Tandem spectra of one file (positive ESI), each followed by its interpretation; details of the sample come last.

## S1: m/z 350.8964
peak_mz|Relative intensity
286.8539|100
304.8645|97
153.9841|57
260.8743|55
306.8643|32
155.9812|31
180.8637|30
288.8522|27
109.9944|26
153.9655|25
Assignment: Likely inorganic or metal-containing ion. Retention time: 0.6 min.

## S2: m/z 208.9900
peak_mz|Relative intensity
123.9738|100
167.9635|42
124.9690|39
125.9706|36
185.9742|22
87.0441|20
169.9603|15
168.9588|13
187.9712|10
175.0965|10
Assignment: Likely inorganic or metal-containing ion. Retention time: 0.6 min.

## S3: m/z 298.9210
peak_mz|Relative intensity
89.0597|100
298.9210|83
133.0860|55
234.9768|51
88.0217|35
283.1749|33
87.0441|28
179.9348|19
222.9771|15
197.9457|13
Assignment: Fragments with one fitting formula: 89.0597 C4H9O2+, 87.0441 C4H7O2+. Retention time: 4.0 min.

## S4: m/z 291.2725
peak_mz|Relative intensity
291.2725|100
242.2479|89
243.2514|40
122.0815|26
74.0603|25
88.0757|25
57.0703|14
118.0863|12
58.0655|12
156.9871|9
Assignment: C16H36NO3+; most likely C16H35NO3 as [M+H]+. No structure assigned. Likely class: Organonitrogen compounds. The selected precursor is its M+1 isotope peak. Retention time: 5.0 min.

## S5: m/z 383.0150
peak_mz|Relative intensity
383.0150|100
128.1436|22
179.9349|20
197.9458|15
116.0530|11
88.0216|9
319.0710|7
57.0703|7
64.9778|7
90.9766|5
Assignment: Precursor loses C8H13NO5 to 179.9349. Fragments with one fitting formula: 128.1436 C8H18N+, 57.0703 C4H9+. Retention time: 5.3 min.

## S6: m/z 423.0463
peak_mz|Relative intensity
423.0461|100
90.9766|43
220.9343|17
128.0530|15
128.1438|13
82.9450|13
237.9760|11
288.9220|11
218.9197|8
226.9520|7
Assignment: Likely inorganic or metal-containing ion. Retention time: 5.7 min.

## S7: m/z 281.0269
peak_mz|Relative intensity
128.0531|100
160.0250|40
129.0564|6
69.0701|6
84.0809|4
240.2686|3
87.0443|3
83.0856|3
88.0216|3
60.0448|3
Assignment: Ranked ion formulas (unconfirmed): C8H13N2O5S2+, score 0.14. Fragments with one fitting formula: 69.0701 C5H9+. Retention time: 5.9 min.

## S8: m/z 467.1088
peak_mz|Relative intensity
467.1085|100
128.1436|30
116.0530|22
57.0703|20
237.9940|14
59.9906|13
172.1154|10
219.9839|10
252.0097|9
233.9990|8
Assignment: Fragments with one fitting formula: 128.1436 C8H18N+, 57.0703 C4H9+. Retention time: 6.3 min.

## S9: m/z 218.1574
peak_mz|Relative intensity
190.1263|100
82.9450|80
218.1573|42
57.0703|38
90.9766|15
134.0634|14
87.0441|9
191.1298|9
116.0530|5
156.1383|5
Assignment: [M+H]+ of C11H23NOS; best candidate, uncertain: O-ethyl N,N-dibutylcarbamothioate, CCCCN(CCCC)C(=S)OCC. Likely class: Organonitrogen compounds. Retention time: 7.0 min.
Structure candidates for C11H23NOS [M+H]+, most likely first: O-ethyl N,N-dibutylcarbamothioate, CCCCN(CCCC)C(=S)OCC: 0.53 | Butylate, CCSC(=O)N(CC(C)C)CC(C)C: 0.09 | O-ethyl N,N-bis(2-methylpropyl)carbamothioate, CCOC(=S)N(CC(C)C)CC(C)C: 0.04 | S-ethyl N,N-dibutylcarbamothioate, CCCCN(CCCC)C(=O)SCC: 0.04 | other: 0.30
Peak assignments: m/z 57.0703 C4H9+ loss of C7H15NOS | m/z 116.0530 C5H10NS+ loss of C6H14O | m/z 134.0634 C5H12NOS+ loss of C6H12 | m/z 156.1383 C9H18NO+ loss of C2H6S | m/z 190.1263 C9H20NOS+ loss of C2H4 | m/z 218.1573 C11H24NOS+ (precursor)

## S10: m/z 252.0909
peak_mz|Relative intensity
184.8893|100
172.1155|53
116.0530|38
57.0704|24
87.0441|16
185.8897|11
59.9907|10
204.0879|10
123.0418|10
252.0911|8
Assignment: Precursor loses CH4S to 204.0879. Fragments with one fitting formula: 87.0441 C4H7O2+, 57.0704 C4H9+. Retention time: 7.1 min.

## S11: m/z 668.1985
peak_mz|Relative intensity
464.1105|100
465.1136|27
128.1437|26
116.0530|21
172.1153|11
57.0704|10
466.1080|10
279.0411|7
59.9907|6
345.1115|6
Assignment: Fragments with one fitting formula: 128.1437 C8H18N+, 57.0704 C4H9+. Retention time: 7.4 min.

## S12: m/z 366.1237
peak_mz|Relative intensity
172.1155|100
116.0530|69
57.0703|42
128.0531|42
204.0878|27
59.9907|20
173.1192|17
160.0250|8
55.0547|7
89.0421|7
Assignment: Fragments with one fitting formula: 57.0703 C4H9+, 55.0547 C4H7+. Retention time: 7.4 min.

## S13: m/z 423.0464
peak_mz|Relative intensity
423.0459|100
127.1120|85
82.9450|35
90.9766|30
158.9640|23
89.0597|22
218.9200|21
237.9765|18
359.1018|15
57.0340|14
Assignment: Fragments with one fitting formula: 127.1120 C8H15O+, 89.0597 C4H9O2+, 57.0340 C3H5O+. Retention time: 7.5 min.

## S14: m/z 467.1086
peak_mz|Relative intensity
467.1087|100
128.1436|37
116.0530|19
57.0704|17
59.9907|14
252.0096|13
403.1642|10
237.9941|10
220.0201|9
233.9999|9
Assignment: Fragments with one fitting formula: 128.1436 C8H18N+, 57.0704 C4H9+. Retention time: 7.9 min.

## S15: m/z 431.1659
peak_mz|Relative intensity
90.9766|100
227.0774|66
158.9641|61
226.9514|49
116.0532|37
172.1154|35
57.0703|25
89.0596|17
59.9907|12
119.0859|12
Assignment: Fragments with one fitting formula: 119.0859 C9H11+, 89.0596 C4H9O2+, 57.0703 C4H9+. Retention time: 8.0 min.

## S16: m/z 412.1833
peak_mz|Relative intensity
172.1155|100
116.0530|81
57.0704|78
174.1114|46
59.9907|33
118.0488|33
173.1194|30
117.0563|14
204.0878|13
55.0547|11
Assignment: Fragments with one fitting formula: 57.0704 C4H9+, 55.0547 C4H7+. Retention time: 8.0 min.

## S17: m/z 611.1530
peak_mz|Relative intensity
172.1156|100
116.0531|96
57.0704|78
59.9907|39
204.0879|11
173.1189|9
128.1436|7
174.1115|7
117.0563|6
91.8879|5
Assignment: Fragments with one fitting formula: 128.1436 C8H18N+, 57.0704 C4H9+. Retention time: 8.4 min.

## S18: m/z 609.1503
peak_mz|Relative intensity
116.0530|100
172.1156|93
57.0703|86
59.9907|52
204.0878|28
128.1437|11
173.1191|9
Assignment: Fragments with one fitting formula: 128.1437 C8H18N+, 57.0703 C4H9+. Retention time: 8.5 min.

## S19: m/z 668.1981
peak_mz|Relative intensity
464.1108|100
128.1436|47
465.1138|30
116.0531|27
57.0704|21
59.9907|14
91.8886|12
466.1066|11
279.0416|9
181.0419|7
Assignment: Fragments with one fitting formula: 128.1436 C8H18N+, 57.0704 C4H9+. Retention time: 8.5 min.

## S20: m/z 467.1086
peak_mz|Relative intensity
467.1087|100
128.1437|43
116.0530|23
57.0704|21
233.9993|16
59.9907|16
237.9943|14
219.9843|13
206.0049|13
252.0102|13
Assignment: Fragments with one fitting formula: 128.1437 C8H18N+, 57.0704 C4H9+. Retention time: 8.5 min.

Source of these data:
Mass spectrometer: Q Exactive
Study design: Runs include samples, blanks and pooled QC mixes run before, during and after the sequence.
Dataset: Laboratory UC Berkeley Metabolomics
Tags: metabolomics, LC/MS
Repository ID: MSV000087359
